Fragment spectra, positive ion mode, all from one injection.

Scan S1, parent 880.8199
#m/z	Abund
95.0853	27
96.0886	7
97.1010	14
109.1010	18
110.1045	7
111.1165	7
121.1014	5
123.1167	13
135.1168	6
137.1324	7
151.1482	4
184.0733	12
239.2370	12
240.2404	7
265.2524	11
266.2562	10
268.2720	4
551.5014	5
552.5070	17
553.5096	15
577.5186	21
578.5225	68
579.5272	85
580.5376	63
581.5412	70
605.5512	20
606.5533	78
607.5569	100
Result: Best ion formula, uncertain: C55H108NO6+. The selected precursor is its M+2 isotope peak. Elutes at 71.8 min.

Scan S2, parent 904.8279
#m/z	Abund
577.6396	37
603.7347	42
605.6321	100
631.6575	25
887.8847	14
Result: Best ion formula, uncertain: C57H110NO6+. This scan alone may not settle the call. Elutes at 71.9 min.

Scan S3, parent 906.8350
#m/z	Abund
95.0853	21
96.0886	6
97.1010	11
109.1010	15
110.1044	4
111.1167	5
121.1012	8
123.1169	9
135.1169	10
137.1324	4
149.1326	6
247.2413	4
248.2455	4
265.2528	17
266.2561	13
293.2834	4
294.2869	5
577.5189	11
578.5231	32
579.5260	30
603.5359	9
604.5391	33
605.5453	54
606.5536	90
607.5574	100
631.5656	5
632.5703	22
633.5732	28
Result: Composition C57H110NO6+; not identified further. The selected precursor is its M+2 isotope peak. Elutes at 71.9 min.

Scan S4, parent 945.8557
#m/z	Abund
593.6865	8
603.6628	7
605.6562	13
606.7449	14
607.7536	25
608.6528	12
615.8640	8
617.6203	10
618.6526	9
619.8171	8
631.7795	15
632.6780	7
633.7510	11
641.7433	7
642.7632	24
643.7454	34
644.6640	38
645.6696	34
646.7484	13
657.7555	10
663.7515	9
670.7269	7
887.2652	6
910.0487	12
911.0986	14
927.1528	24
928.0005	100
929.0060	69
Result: Composition C59H113N2O6+; not identified further. This ion alone may not settle the call. Elutes at 71.9 min.

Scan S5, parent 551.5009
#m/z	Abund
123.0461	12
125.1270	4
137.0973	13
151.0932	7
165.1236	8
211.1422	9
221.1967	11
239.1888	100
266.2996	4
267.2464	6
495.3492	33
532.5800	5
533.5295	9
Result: Composition C35H67O4+; not identified further. This scan alone may not settle the call. Elutes at 72.0 min.

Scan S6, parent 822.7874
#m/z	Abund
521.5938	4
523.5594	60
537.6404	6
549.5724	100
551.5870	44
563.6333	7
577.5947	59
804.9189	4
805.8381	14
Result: Best ion formula, uncertain: C52H104NO5+. Elutes at 72.1 min.

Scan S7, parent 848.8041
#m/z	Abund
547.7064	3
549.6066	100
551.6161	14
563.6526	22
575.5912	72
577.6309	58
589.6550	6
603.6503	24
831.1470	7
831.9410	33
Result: Best ion formula, uncertain: C54H106NO5+. This scan alone may not settle the call. Elutes at 72.1 min.

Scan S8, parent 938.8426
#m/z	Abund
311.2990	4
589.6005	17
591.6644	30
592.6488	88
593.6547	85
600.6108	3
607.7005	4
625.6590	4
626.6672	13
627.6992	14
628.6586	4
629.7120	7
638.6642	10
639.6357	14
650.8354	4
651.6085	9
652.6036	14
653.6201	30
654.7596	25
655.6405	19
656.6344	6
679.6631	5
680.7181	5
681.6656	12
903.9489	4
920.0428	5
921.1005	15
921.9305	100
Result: Best ion formula, uncertain: C61H110NO5+. The selected precursor is its M+2 isotope peak. Elutes at 72.1 min.

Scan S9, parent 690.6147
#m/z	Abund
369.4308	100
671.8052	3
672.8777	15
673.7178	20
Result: Best ion formula, uncertain: C47H80NO2+. This scan alone may not settle the call. Much of the strong signal is not assigned to this ion. Elutes at 72.1 min.

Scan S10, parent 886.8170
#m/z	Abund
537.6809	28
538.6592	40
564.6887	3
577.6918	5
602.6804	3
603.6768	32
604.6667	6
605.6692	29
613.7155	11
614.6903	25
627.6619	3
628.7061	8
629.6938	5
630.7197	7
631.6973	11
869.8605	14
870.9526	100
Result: Best ion formula, uncertain: C57H108NO5+. This scan alone may not settle the call. Elutes at 72.1 min.

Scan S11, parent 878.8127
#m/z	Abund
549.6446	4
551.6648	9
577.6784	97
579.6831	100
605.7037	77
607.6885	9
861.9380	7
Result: Best ion formula, uncertain: C55H108NO6+. This scan alone may not settle the call. Elutes at 72.2 min.

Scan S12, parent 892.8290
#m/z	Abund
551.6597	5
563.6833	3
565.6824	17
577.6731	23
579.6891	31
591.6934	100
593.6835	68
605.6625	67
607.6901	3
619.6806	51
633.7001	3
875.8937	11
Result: Best ion formula, uncertain: C56H110NO6+. Elutes at 72.2 min.

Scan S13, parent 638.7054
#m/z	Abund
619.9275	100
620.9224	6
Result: Likely inorganic or metal-containing ion. This scan alone may not settle the call. Estimated probability 0.78. Elutes at 72.2 min.

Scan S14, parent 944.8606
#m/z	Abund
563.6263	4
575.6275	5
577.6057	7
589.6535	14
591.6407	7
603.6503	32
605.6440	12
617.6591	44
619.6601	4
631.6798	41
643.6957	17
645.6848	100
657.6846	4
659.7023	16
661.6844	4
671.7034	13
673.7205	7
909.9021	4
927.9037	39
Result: Best ion formula, uncertain: C60H114NO6+. This scan alone may not settle the call. Elutes at 72.3 min.

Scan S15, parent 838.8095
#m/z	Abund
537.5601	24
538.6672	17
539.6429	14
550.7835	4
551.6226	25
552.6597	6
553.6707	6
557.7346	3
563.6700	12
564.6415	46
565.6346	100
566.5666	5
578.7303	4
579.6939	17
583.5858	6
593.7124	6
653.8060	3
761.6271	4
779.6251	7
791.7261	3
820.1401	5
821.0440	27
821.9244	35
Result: Best ion formula, uncertain: C53H106NO5+. The selected precursor is its M+2 isotope peak. Elutes at 72.3 min.

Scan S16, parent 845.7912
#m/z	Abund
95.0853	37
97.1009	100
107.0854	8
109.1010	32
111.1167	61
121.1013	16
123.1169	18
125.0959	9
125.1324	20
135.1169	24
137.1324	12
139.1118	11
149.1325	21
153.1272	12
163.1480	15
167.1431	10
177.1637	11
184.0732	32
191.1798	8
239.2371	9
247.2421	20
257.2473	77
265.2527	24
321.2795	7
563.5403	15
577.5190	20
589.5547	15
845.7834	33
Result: Low-mass fragments fit 111.1167 C8H15+, 97.1009 C7H13+, 95.0853 C7H11+. No formula scored well. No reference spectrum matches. Elutes at 72.4 min.

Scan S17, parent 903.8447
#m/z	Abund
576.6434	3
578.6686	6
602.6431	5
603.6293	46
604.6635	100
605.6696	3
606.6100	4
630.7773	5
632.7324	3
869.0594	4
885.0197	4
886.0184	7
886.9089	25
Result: Best ion formula, uncertain: C57H111N2O5+. This ion alone may not settle the call. Estimated probability 0.60. Elutes at 72.4 min.

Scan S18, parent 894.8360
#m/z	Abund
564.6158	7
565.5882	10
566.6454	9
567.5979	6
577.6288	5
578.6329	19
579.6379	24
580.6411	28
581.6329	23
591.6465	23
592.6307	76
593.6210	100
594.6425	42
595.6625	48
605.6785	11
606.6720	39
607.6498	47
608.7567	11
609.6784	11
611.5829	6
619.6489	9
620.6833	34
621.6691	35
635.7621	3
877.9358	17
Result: Best ion formula, uncertain: C56H110NO6+. The selected precursor is its M+2 isotope peak. Elutes at 72.4 min.

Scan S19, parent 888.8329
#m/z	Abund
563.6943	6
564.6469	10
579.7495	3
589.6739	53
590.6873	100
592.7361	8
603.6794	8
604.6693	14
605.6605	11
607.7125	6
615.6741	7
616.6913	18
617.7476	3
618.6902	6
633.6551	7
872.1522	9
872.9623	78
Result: Best ion formula, uncertain: C57H110NO5+. This scan alone may not settle the call. Much of the strong signal is not assigned to this ion. Elutes at 72.4 min.

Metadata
Species: Homo sapiens
MS platform: LTQ Orbitrap Velos
Preparation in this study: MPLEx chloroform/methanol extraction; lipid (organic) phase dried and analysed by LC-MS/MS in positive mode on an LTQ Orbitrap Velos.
Material: Calu-3 2B4 cells
Time: 0 hours
Method: lipidomics, positive mode
Treatment: MERS-CoV delta4b mutant infection
Project: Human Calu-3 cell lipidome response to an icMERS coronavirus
